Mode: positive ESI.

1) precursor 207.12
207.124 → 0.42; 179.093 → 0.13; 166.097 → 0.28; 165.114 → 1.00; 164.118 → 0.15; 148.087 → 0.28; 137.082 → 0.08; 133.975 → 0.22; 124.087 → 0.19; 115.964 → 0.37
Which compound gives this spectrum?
Not annotated. Elutes at 4786 s.

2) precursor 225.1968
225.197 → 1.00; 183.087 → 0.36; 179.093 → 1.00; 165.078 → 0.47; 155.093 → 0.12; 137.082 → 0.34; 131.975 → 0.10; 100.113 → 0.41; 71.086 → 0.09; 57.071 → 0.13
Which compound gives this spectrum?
Fragments with one fitting formula: 100.113 C6H14N+, 71.086 C5H11+, 57.071 C4H9+. Elutes at 4465 s.

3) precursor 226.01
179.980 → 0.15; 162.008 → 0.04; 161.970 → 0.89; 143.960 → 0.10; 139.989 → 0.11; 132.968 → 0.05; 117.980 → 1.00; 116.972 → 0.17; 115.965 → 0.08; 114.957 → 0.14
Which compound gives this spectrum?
Likely inorganic or metal-containing ion. (p = 0.80). Elutes at 4691 s.

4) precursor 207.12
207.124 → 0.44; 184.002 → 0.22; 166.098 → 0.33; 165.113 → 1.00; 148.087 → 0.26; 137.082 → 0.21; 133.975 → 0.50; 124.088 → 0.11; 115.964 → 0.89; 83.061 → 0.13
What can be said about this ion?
Unknown. Elutes at 4725 s.

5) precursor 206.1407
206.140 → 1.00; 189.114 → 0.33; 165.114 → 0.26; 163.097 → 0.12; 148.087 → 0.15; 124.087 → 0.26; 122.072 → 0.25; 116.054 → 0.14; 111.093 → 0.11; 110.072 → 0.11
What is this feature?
Fragments with one fitting formula: 111.093 C6H11N2+. Elutes at 4493 s.

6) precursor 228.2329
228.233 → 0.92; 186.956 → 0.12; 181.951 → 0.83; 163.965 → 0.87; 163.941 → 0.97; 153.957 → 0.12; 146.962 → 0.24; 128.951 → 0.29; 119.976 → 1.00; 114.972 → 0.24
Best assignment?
Likely inorganic or metal-containing ion. (p = 0.80). Elutes at 4611 s.

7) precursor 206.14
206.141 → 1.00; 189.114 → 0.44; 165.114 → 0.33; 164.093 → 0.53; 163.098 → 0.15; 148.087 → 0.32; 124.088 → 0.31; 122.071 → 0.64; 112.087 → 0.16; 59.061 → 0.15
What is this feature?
Fragments with one fitting formula: 59.061 C2H7N2+. Elutes at 4725 s.

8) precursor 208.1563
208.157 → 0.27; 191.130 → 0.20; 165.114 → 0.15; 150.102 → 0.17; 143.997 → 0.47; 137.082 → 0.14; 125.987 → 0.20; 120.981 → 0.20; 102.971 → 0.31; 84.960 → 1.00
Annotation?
Not annotated. Elutes at 4478 s.

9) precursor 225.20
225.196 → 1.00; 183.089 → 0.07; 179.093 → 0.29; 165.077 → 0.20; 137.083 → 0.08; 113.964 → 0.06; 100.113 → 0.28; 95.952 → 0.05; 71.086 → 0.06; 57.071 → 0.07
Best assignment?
Unknown. Elutes at 4604 s.

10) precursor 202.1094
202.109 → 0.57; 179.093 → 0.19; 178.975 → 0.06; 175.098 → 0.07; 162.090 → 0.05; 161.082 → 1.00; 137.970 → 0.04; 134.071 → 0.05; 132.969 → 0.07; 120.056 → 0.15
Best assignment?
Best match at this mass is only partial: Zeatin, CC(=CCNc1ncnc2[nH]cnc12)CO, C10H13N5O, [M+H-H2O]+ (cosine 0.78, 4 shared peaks). Elutes at 4630 s.

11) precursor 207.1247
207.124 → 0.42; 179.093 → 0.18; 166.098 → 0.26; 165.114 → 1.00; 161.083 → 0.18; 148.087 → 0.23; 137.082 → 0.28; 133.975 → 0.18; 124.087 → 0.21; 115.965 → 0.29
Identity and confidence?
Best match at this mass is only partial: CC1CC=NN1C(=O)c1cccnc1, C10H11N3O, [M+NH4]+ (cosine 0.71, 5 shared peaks). Elutes at 4815 s.

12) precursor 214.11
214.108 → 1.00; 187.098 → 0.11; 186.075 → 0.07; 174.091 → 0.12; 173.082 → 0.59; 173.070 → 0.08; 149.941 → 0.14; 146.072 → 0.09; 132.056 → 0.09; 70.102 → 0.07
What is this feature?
No annotation. Elutes at 4754 s.

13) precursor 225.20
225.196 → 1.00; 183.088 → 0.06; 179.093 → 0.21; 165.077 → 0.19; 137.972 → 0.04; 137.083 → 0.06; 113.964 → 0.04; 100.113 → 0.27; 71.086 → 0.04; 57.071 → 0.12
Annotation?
No confident match or formula. Elutes at 4541 s.

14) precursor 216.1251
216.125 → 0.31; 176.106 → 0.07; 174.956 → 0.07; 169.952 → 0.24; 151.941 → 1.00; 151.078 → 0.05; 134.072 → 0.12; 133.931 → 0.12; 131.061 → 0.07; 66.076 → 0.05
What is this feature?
Likely inorganic or metal-containing ion. (p = 0.80). Elutes at 4686 s.

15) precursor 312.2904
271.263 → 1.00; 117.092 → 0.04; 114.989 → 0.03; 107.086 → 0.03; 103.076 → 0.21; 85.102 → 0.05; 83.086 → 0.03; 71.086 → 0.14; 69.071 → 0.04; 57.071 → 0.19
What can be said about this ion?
Fragments with one fitting formula: 85.102 C6H13+, 71.086 C5H11+, 57.071 C4H9+. Elutes at 4670 s.

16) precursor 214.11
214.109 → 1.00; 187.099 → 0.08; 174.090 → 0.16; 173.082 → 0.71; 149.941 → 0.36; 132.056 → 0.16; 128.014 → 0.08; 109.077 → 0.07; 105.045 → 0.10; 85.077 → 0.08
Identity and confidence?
Fragments with one fitting formula: 109.077 C6H9N2+, 85.077 C4H9N2+. Elutes at 4808 s.

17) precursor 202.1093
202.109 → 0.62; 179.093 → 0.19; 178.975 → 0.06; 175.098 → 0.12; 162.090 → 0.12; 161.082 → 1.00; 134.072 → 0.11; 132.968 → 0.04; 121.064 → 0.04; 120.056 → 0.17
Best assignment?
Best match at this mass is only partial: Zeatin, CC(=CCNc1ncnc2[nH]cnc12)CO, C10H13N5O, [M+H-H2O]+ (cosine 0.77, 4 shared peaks). Elutes at 4568 s.

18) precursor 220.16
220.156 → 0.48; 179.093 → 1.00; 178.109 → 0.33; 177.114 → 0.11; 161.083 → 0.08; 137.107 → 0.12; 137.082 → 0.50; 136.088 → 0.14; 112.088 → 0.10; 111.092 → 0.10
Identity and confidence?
Not annotated. Elutes at 4829 s.

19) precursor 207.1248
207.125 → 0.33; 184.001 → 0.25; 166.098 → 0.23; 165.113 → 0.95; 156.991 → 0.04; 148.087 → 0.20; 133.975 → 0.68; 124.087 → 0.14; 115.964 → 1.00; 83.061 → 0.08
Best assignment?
Fragments with one fitting formula: 83.061 C4H7N2+. Elutes at 4682 s.

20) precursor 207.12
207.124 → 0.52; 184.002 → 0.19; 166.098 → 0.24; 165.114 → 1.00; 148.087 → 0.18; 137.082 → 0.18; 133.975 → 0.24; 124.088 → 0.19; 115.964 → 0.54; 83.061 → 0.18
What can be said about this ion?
Not annotated. Elutes at 4748 s.

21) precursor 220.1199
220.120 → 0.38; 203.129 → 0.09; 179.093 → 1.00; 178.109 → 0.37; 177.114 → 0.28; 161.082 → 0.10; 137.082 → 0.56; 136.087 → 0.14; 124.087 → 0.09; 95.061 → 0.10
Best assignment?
Fragments with one fitting formula: 95.061 C5H7N2+. Elutes at 4746 s.

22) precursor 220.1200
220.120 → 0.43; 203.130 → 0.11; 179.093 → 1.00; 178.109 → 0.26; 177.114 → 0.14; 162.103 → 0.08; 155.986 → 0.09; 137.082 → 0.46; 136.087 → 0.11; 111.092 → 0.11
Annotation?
No confident match or formula. Elutes at 4475 s.

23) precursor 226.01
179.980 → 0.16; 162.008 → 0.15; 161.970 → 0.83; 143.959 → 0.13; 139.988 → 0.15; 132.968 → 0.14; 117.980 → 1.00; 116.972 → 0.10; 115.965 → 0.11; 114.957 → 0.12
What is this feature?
Likely inorganic or metal-containing ion. (p = 0.80). Elutes at 4662 s.

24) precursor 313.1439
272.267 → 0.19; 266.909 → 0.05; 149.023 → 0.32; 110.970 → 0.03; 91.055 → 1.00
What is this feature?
Fragments with one fitting formula: 91.055 C7H7+. Commonly read as 91.055 (benzyl or tropylium), though other structures fit. Elutes at 4557 s.

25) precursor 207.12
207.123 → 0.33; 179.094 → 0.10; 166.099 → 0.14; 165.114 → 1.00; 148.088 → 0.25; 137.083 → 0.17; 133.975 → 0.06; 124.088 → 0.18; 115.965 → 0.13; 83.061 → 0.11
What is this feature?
No confident match or formula. Elutes at 4857 s.

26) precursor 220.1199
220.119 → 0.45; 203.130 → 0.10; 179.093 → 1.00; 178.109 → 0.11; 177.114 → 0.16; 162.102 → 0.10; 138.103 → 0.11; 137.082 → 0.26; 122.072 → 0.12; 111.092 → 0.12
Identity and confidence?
Unknown. Elutes at 4776 s.

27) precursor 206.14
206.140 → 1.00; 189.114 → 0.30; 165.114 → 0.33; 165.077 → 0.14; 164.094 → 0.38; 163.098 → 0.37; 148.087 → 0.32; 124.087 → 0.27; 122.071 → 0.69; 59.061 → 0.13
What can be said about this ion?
Fragments with one fitting formula: 59.061 C2H7N2+. Elutes at 4762 s.

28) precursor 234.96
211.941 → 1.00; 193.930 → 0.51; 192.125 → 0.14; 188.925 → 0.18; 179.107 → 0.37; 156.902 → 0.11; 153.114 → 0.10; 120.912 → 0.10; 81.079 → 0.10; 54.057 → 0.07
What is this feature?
Likely inorganic or metal-containing ion. (p = 0.80). Elutes at 4467 s.

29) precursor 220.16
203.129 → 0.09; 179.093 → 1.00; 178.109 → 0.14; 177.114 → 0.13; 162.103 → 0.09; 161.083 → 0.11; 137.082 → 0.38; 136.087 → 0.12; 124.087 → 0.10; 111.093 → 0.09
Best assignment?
No annotation. Elutes at 4734 s.

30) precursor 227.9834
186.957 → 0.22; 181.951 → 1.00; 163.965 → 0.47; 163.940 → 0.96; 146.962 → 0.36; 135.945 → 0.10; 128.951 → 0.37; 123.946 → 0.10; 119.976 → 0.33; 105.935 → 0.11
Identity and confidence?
Likely inorganic or metal-containing ion. (p = 0.80). Elutes at 4522 s.

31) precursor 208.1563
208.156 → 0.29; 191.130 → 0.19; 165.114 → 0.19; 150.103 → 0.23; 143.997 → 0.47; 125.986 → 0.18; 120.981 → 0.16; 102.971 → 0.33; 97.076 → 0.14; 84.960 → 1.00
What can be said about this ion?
No confident match or formula. Elutes at 4577 s.

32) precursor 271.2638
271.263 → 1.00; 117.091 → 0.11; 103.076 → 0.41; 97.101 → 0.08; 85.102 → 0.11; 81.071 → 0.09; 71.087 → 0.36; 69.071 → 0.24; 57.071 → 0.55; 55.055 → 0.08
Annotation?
Fragments with one fitting formula: 97.101 C7H13+, 85.102 C6H13+, 71.087 C5H11+, 69.071 C5H9+, 57.071 C4H9+, 55.055 C4H7+. Elutes at 4566 s.

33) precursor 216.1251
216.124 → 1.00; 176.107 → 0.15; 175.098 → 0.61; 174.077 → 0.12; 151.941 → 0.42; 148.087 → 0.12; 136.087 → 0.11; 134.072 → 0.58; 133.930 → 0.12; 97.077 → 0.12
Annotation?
Fragments with one fitting formula: 97.077 C5H9N2+. Elutes at 4764 s.

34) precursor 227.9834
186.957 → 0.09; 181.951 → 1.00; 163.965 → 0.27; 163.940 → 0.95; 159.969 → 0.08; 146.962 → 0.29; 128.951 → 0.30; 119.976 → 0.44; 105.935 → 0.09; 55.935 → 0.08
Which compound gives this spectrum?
Likely inorganic or metal-containing ion. (p = 0.80). Elutes at 4548 s.

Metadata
Source: Streptomyces coelicolor
Instrument: Diones UltiMate 3000
Preparation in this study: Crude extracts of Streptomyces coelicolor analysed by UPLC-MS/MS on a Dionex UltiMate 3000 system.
Dataset: Streptomyces data August 2019
Keywords: Streptomyces
